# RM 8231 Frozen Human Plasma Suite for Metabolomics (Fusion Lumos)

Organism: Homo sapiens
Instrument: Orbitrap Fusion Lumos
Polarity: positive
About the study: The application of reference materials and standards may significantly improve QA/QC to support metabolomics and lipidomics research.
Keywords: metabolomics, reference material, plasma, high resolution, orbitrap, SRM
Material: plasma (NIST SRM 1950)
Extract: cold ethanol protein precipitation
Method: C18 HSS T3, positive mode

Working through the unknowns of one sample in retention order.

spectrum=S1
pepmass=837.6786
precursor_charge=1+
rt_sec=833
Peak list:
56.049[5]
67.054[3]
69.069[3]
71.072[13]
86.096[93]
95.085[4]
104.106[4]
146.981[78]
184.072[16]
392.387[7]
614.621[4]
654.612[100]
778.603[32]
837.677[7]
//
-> Likely the lipid SM 42:1;O2 (C47H95N2O6P, [M+Na]+).
Fragment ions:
56.049 C3H6N+
86.096 C5H12N+
146.981 C2H5NaO4P+
614.621 C42H80NO+
778.603 C44H86NNaO6P+ (C3H9N lost)
837.677 C47H95N2NaO6P+ precursor

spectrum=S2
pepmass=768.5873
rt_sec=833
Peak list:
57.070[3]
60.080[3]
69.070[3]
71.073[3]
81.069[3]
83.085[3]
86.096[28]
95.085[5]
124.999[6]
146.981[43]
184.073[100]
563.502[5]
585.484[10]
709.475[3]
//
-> Best ion formula, uncertain: C44H83NO7P+.
Fragment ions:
86.096 C5H12N+
95.085 C7H11+
124.999 C2H6O4P+
184.073 C5H15NO4P+
585.484 C38H65O4+

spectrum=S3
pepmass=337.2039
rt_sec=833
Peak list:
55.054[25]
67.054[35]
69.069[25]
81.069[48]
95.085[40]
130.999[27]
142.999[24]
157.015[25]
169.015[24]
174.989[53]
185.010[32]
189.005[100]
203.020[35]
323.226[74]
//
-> Reads as calcium adduct ion (CaC15H36NO2Cl+).

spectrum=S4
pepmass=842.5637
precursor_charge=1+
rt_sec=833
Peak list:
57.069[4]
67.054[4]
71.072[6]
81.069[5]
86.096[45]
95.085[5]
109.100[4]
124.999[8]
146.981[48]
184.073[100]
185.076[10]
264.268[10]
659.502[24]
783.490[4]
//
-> Best ion formula, uncertain: C47H82NNaO8P+.
Fragment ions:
57.069 C4H9+
81.069 C6H9+
86.096 C5H12N+
95.085 C7H11+
109.100 C8H13+
146.981 C2H5NaO4P+

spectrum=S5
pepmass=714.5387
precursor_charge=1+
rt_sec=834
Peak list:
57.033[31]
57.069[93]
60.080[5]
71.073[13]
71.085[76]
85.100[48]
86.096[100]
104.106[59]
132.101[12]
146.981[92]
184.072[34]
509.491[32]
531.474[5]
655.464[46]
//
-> Likely the lipid PC O-30:0 (C38H78NO7P, [M+Na]+). Another ion of the same compound would help confirm this.
Fragment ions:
57.033 C3H5O+
57.069 C4H9+
60.080 C3H10N+
71.085 C5H11+
85.100 C6H13+
86.096 C5H12N+
104.106 C5H14NO+
132.101 C6H14NO2+
146.981 C2H5NaO4P+
531.474 C35H63O3+
655.464 C35H69NaO7P+ (C3H9N lost)

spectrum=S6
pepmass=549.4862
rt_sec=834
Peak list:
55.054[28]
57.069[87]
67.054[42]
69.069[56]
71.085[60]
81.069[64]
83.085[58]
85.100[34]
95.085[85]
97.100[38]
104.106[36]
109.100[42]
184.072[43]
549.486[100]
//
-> By mass alone: 109.100 C8H13+, 104.106 C5H14NO+, 97.100 C7H13+, 95.085 C7H11+, 85.100 C6H13+, 83.085 C6H11+, 81.069 C6H9+, 71.085 C5H11+, 69.069 C5H9+, 67.054 C5H7+, 57.069 C4H9+, 55.054 C4H7+. Often a marker: 104.106 (choline); isomers are possible.

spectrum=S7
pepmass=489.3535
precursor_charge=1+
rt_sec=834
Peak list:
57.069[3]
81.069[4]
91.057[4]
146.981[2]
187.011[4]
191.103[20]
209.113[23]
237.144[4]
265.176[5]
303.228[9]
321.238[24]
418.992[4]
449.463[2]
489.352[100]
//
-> Best ion formula, uncertain: C28H50NaO5+. Possibly formed in the source.
Fragment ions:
57.069 C4H9+
81.069 C6H9+
191.103 C10H16NaO2+
209.113 C10H18NaO3+
237.144 C12H22NaO3+
265.176 C14H26NaO3+
303.228 C18H32NaO2+
321.238 C18H34NaO3+
489.352 C28H50NaO5+ precursor

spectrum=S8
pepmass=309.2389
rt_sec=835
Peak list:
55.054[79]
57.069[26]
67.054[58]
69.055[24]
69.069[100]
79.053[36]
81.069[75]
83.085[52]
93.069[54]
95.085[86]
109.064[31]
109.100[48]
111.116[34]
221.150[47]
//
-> By mass alone: 111.116 C8H15+, 109.100 C8H13+, 109.064 C7H9O+, 95.085 C7H11+, 93.069 C7H9+, 83.085 C6H11+, 81.069 C6H9+, 79.053 C6H7+, 69.069 C5H9+, 67.054 C5H7+, 57.069 C4H9+, 55.054 C4H7+. Ranked ion formulas (unconfirmed): C17H34NaO3+ (84% of fragment height).

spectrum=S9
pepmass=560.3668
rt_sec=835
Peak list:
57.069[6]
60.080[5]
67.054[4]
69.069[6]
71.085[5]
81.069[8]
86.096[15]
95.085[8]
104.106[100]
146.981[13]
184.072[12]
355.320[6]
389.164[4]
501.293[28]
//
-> Likely the lipid LPC 19:0 (C27H56NO7P, [M+Na]+).
Fragment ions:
57.069 C4H9+
60.080 C3H10N+
67.054 C5H7+
69.069 C5H9+
71.085 C5H11+
81.069 C6H9+
86.096 C5H12N+
95.085 C7H11+
104.106 C5H14NO+
146.981 C2H5NaO4P+
501.293 C24H47NaO7P+ (C3H9N lost)

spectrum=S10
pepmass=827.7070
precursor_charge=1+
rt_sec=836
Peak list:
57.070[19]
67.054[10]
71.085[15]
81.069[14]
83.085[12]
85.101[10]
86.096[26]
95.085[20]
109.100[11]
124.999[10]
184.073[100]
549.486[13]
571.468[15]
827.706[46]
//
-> By mass alone: 109.100 C8H13+, 95.085 C7H11+, 86.096 C5H12N+, 85.101 C6H13+, 83.085 C6H11+, 81.069 C6H9+, 71.085 C5H11+, 67.054 C5H7+, 57.070 C4H9+.

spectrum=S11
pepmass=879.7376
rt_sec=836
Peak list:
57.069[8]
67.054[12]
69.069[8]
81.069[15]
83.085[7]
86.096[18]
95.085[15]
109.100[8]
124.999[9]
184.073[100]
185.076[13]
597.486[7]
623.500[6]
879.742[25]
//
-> By mass alone: 109.100 C8H13+, 95.085 C7H11+, 86.096 C5H12N+, 83.085 C6H11+, 81.069 C6H9+, 69.069 C5H9+, 67.054 C5H7+, 57.069 C4H9+.

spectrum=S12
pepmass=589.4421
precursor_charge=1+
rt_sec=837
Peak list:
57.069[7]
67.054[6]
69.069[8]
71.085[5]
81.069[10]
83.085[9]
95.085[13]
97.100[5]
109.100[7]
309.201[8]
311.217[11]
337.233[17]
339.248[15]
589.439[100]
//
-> By mass alone: 109.100 C8H13+, 97.100 C7H13+, 95.085 C7H11+, 83.085 C6H11+, 81.069 C6H9+, 71.085 C5H11+, 69.069 C5H9+, 67.054 C5H7+, 57.069 C4H9+.

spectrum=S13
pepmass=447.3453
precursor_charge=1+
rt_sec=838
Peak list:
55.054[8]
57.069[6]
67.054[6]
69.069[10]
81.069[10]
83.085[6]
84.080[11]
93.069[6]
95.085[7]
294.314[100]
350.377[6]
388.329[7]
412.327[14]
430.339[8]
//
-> By mass alone: 95.085 C7H11+, 93.069 C7H9+, 84.080 C5H10N+, 83.085 C6H11+, 81.069 C6H9+, 69.069 C5H9+, 67.054 C5H7+, 57.069 C4H9+, 55.054 C4H7+.

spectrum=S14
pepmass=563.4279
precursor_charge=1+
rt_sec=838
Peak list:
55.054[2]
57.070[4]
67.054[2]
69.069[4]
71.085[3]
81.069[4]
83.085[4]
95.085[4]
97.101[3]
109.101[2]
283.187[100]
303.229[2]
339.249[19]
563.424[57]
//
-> Best ion formula, uncertain: C32H60NaO6+. Another ion of the same compound would help confirm this.
Fragment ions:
57.070 C4H9+
81.069 C6H9+
283.187 C14H28NaO4+
339.249 C18H36NaO4+
563.424 C32H60NaO6+ precursor

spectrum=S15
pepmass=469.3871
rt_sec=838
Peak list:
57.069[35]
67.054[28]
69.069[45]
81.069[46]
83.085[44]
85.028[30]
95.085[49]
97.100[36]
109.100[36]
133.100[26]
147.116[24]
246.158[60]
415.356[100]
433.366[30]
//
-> By mass alone: 147.116 C11H15+, 133.100 C10H13+, 109.100 C8H13+, 97.100 C7H13+, 95.085 C7H11+, 85.028 C4H5O2+, 83.085 C6H11+, 81.069 C6H9+, 69.069 C5H9+, 67.054 C5H7+, 57.069 C4H9+.

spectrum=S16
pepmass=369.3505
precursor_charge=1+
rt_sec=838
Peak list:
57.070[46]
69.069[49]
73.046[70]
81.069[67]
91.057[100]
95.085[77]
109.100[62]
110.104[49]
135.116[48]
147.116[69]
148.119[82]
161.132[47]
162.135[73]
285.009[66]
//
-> Best ion formula, uncertain: C27H45+. Much of the strong signal is not assigned to this ion.

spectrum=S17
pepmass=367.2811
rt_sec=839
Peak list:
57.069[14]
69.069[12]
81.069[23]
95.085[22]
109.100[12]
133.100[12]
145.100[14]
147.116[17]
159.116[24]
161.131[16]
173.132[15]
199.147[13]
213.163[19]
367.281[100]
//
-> By mass alone: 161.131 C12H17+, 159.116 C12H15+, 147.116 C11H15+, 145.100 C11H13+, 133.100 C10H13+, 109.100 C8H13+, 95.085 C7H11+, 81.069 C6H9+, 69.069 C5H9+, 57.069 C4H9+.

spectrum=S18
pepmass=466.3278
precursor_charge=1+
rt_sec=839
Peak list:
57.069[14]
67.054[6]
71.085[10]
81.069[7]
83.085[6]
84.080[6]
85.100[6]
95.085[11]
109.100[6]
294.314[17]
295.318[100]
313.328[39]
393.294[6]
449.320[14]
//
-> Best ion formula, uncertain: C23H49NO6P+.

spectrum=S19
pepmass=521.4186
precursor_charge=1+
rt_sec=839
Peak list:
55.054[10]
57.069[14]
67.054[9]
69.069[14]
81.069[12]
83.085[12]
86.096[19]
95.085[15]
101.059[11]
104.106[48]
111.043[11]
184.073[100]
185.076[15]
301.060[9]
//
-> By mass alone: 111.043 C6H7O2+, 104.106 C5H14NO+, 101.059 C5H9O2+, 95.085 C7H11+, 86.096 C5H12N+, 83.085 C6H11+, 81.069 C6H9+, 69.069 C5H9+, 67.054 C5H7+, 57.069 C4H9+, 55.054 C4H7+. Often a marker: 104.106 (choline); isomers are possible.

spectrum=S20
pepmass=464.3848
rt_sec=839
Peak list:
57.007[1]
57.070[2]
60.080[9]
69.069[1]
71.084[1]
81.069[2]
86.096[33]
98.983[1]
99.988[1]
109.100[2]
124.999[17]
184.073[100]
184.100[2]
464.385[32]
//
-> Best ion formula, uncertain: C25H55NO4P+. A better scan would help confirm this.
Fragment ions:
60.080 C3H10N+
86.096 C5H12N+
124.999 C2H6O4P+
184.073 C5H15NO4P+
464.385 C25H55NO4P+ precursor

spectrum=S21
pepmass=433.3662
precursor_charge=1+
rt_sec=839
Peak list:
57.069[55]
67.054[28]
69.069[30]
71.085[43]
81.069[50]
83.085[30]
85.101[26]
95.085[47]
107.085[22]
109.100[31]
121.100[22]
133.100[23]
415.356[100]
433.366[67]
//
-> The ion is C28H49O3+.
Fragment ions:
57.069 C4H9+
67.054 C5H7+
69.069 C5H9+
71.085 C5H11+
81.069 C6H9+
83.085 C6H11+
85.101 C6H13+
95.085 C7H11+
107.085 C8H11+
109.100 C8H13+
121.100 C9H13+
133.100 C10H13+
433.366 C28H49O3+ precursor

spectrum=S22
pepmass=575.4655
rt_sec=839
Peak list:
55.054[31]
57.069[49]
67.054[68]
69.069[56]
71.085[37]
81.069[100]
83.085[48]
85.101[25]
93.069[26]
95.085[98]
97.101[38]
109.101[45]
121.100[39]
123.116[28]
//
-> Best ion formula, uncertain: C36H63O5+.
Fragment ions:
55.054 C4H7+
57.069 C4H9+
67.054 C5H7+
69.069 C5H9+
71.085 C5H11+
81.069 C6H9+
83.085 C6H11+
85.101 C6H13+
93.069 C7H9+
95.085 C7H11+
97.101 C7H13+
109.101 C8H13+
121.100 C9H13+
123.116 C9H15+

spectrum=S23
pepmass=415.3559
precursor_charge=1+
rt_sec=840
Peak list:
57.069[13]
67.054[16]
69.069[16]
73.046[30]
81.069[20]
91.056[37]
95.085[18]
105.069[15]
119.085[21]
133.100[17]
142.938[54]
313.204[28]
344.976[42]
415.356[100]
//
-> Best ion formula, uncertain: C28H47O2+.
Fragment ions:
57.069 C4H9+
67.054 C5H7+
69.069 C5H9+
81.069 C6H9+
95.085 C7H11+
105.069 C8H9+
119.085 C9H11+
133.100 C10H13+
415.356 C28H47O2+ precursor

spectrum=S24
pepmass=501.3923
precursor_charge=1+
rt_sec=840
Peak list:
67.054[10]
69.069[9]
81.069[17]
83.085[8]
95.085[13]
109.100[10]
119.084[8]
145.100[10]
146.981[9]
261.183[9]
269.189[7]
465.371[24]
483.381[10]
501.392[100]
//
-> Neutral losses: H2O to 483.381. By mass alone: 145.100 C11H13+, 119.084 C9H11+, 109.100 C8H13+, 95.085 C7H11+, 83.085 C6H11+, 81.069 C6H9+, 69.069 C5H9+, 67.054 C5H7+.

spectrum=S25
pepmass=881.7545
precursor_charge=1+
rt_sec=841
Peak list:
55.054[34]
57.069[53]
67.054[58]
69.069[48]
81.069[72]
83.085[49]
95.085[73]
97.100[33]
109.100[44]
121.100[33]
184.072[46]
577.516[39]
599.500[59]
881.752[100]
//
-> By mass alone: 121.100 C9H13+, 109.100 C8H13+, 97.100 C7H13+, 95.085 C7H11+, 83.085 C6H11+, 81.069 C6H9+, 69.069 C5H9+, 67.054 C5H7+, 57.069 C4H9+, 55.054 C4H7+.

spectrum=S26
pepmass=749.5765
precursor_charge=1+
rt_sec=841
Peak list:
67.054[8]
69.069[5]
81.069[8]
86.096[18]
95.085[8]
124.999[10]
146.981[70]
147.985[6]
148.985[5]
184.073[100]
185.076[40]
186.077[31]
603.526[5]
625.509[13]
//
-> By mass alone: 95.085 C7H11+, 86.096 C5H12N+, 81.069 C6H9+, 69.069 C5H9+, 67.054 C5H7+.

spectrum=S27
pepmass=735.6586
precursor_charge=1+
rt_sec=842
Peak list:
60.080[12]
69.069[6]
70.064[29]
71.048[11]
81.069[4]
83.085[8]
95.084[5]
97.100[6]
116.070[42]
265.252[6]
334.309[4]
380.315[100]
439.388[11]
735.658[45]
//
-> Ranked ion formulas (unconfirmed): C45H87N2O5+ (95% of fragment height). Under C45H87N2O5+: main product ions: 334.309 C22H40NO+, 265.252 C18H33O+, 116.070 C5H10NO2+, 97.100 C7H13+, 95.084 C7H11+, 83.085 C6H11+, 81.069 C6H9+, 71.048 C4H7O+, 70.064 C4H8N+, 69.069 C5H9+, 60.080 C3H10N+.

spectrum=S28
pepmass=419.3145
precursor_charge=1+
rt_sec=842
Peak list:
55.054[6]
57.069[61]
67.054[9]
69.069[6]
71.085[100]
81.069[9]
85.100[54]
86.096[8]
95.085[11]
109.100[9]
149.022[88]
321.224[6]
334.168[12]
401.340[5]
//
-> Ranked ion formulas (unconfirmed): C26H43O4+ (80% of fragment height). Under C26H43O4+: fragments: 149.022 C8H5O3+, 109.100 C8H13+, 95.085 C7H11+, 85.100 C6H13+, 81.069 C6H9+, 71.085 C5H11+, 69.069 C5H9+, 67.054 C5H7+, 57.069 C4H9+, 55.054 C4H7+. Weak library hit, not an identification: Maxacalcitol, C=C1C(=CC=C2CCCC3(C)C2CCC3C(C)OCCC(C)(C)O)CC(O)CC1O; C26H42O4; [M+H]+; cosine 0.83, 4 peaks.

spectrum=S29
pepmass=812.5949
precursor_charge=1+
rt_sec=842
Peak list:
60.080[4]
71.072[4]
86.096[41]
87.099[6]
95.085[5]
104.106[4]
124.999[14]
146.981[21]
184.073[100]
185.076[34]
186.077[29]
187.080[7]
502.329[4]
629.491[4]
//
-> By mass alone: 95.085 C7H11+, 86.096 C5H12N+.
